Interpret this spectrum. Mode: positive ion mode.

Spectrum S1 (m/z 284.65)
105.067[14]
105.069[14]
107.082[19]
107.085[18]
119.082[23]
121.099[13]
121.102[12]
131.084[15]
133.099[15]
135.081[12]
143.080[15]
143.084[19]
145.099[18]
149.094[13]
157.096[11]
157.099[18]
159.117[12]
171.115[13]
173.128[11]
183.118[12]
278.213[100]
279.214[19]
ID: Unassigned. It comes off at 19.8 min.

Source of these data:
Species named by the depositors: Water
Preparation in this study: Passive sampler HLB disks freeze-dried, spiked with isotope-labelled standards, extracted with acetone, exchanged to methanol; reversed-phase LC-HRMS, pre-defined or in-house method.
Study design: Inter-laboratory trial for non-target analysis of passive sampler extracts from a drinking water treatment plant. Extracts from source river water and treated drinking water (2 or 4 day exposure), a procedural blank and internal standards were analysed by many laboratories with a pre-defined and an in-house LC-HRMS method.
Material: river water passive sampler extract
Method: in-house method, reversed-phase LC-HRMS
